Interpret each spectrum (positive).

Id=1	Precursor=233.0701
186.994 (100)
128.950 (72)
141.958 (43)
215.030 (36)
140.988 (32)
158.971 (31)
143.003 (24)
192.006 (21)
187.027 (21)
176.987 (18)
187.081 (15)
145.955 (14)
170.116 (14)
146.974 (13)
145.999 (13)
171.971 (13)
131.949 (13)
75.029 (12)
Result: Likely iron adduct ion: FeC8H19NO3+. Confidence 0.86. RT 12.0 min.

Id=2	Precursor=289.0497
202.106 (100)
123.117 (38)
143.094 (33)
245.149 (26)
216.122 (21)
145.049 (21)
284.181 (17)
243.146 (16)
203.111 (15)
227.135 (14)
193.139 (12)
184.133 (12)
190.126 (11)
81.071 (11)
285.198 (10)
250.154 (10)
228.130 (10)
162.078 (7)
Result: Low-mass fragments fit 81.071 C6H9+. RT 12.5 min.

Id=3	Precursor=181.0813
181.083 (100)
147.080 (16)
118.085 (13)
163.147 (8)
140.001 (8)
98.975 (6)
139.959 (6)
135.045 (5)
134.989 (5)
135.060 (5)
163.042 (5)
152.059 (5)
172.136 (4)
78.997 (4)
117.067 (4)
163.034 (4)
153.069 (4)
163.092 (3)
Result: Low-mass fragments fit 118.085 C5H12NO2+. RT 13.0 min.

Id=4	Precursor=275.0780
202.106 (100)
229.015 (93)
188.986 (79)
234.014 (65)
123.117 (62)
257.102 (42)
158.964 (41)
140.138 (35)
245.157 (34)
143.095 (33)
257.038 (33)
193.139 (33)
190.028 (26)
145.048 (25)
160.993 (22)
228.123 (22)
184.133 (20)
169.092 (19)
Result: Low-mass fragments fit 123.117 C9H15+. RT 12.6 min.

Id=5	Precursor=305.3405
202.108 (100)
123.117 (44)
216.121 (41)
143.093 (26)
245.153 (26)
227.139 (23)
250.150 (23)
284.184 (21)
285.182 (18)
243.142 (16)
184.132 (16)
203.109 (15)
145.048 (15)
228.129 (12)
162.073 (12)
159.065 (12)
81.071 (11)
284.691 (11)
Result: Low-mass fragments fit 81.071 C6H9+. RT 13.1 min.

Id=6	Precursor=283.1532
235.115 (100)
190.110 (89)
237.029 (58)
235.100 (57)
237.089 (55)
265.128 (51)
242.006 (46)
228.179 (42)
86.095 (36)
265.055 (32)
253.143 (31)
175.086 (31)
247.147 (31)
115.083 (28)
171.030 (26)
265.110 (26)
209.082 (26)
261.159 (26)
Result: Neutral losses: CH2O to 253.143. Low-mass fragments fit 86.095 C5H12N+. Often a marker: 86.095 (leucine or isoleucine immonium); isomers are possible. RT 12.3 min.

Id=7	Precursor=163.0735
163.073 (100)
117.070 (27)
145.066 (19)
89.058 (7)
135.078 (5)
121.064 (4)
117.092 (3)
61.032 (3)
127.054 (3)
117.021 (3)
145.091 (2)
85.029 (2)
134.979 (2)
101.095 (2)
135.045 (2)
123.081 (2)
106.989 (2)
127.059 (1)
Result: Neutral losses: CO to 135.078, C2H2O to 121.064. Low-mass fragments fit 85.029 C4H5O2+. RT 13.0 min.

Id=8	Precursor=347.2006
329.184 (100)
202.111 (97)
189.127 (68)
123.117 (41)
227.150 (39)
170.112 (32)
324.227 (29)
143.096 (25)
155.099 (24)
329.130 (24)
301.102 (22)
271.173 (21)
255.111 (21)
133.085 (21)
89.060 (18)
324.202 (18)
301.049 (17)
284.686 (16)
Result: Low-mass fragments fit 89.060 C4H9O2+. Often a marker: 89.060 (polyethylene glycol unit); isomers are possible. RT 13.8 min.

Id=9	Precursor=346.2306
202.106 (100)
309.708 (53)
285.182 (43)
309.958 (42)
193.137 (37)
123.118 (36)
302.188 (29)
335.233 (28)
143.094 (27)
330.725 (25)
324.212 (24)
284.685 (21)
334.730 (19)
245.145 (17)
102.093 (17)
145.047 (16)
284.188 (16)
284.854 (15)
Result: Low-mass fragments fit 123.118 C9H15+, 102.093 C5H12NO+. RT 12.5 min.

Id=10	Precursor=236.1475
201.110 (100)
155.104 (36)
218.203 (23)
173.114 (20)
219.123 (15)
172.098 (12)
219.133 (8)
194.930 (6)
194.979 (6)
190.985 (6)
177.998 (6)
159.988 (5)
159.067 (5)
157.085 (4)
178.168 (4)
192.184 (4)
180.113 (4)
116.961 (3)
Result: Neutral losses: NH3 to 219.123, H2O + NH3 to 201.110. RT 12.9 min.

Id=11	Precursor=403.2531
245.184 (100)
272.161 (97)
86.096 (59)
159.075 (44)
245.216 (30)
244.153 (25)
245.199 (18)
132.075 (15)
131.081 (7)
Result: Likely formula C18H34N4O6 ([M+H]+, ion C18H35N4O6+). Confidence 0.75. RT 12.1 min.
Peak assignments: 86.096 C5H12N+; 131.081 C5H11N2O2+; 159.075 C6H11N2O3+; 245.184 C12H25N2O3+; 272.161 C12H22N3O4+

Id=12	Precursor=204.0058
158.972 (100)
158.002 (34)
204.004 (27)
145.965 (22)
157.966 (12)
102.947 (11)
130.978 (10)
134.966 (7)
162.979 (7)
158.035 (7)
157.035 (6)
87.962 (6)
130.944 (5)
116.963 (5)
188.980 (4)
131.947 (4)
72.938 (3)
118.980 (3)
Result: Reads as inorganic or metal-containing ion. Confidence 0.80. RT 12.6 min.

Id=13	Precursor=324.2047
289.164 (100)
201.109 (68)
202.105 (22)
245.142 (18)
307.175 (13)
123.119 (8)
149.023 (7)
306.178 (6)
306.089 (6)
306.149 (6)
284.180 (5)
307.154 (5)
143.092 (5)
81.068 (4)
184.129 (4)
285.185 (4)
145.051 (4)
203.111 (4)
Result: Unknown. RT 13.9 min.

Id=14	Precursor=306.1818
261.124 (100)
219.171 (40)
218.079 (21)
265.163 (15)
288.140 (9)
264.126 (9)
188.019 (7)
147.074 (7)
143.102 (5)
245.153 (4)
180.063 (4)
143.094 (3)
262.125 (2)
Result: Tentative formulas, best first: C16H24N3O3+ (53% of fragment height). Neutral losses: C2H7N to 261.124. RT 11.8 min.

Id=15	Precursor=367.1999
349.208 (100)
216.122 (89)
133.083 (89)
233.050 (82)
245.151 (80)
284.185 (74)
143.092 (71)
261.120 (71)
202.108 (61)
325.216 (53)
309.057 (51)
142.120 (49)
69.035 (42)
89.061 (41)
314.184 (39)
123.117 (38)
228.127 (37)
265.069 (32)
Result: Low-mass fragments fit 123.117 C9H15+, 89.061 C4H9O2+, 69.035 C4H5O+. Often a marker: 89.061 (polyethylene glycol unit); isomers are possible. RT 13.8 min.

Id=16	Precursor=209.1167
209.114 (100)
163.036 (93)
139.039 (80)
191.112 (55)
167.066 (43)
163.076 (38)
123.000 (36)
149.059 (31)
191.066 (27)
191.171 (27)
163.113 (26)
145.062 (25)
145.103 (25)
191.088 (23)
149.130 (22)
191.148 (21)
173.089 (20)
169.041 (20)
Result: Neutral losses: C2H6O to 163.076. RT 13.8 min.

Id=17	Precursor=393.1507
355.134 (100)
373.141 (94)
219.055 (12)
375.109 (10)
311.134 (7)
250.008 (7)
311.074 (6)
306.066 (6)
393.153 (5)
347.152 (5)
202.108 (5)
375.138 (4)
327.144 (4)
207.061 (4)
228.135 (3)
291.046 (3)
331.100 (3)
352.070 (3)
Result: No confident match or formula. RT 12.3 min.

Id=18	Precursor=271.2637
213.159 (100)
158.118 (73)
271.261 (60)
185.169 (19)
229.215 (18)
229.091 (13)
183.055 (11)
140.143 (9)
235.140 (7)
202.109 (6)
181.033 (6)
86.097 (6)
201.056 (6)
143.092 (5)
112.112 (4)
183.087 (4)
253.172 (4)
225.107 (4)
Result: Ion formula probably C17H35O2+. Some main peaks are unassigned, so the spectrum may be mixed. RT 13.1 min.

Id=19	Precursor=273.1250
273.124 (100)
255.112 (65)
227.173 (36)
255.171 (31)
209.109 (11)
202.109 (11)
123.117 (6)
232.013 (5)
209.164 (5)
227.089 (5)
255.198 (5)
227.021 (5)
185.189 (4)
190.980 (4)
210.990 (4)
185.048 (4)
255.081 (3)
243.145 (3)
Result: Neutral losses: CH2O2 + H2O to 209.109. Low-mass fragments fit 123.117 C9H15+. RT 12.0 min.

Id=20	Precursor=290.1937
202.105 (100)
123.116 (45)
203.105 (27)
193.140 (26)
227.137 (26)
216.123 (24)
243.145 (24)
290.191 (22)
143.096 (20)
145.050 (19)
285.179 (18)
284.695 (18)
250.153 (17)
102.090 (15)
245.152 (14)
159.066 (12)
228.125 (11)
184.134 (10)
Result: Tentative formulas, best first: C14H28NO5+ (56% of fragment height). RT 12.5 min.

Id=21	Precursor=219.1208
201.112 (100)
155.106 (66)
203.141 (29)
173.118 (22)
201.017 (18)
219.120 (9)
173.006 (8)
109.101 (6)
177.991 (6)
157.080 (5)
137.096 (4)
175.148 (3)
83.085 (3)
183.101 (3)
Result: Likely formula C10H18O5 ([M+H]+, ion C10H19O5+). Confidence 0.80. RT 12.9 min.
Peak assignments: 109.101 C8H13+; 155.106 C9H15O2+ (CH2O2 + H2O lost); 173.118 C9H17O3+ (CH2O2 lost); 201.112 C10H17O4+ (H2O lost)

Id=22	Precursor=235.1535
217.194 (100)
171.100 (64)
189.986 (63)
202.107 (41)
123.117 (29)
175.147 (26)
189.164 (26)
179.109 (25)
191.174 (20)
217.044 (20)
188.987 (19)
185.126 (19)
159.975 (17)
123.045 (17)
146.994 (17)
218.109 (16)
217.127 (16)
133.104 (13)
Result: No annotation. RT 13.7 min.

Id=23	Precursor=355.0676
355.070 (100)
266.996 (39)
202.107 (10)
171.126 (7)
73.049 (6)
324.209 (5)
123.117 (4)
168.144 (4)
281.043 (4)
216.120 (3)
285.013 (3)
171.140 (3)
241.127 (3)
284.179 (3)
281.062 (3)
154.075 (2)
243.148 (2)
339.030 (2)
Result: Reads as siloxane background ion. This scan alone may not settle the call. Confidence 0.92. RT 13.8 min.

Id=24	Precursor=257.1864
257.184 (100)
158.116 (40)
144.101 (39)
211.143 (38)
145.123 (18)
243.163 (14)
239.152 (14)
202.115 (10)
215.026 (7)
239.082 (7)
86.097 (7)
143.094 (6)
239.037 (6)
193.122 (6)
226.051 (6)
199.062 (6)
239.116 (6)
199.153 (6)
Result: Neutral losses: C2H6O to 211.143. Low-mass fragments fit 86.097 C5H12N+. Often a marker: 86.097 (leucine or isoleucine immonium); isomers are possible. RT 12.5 min.

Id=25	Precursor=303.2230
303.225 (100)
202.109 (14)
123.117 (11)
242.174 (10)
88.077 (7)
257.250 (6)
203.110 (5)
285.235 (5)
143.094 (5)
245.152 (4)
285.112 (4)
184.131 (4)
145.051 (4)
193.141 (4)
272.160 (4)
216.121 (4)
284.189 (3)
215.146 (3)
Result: Low-mass fragments fit 88.077 C4H10NO+. RT 12.4 min.

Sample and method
MS platform: TripleTOF 5600
Preparation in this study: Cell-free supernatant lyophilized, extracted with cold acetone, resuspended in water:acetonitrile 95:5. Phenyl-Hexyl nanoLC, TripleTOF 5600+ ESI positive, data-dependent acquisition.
Study design: Aspergillus sydowii was grown at optimal (1 M) and saturated (5.13 M) NaCl to study the metabolome under hypersaline stress. Culture supernatants were compared with their matching salt media controls without the fungus.
Treatment: 5.13 M NaCl
Method: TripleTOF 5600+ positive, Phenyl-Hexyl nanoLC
Run type: medium control
Material: culture medium
Data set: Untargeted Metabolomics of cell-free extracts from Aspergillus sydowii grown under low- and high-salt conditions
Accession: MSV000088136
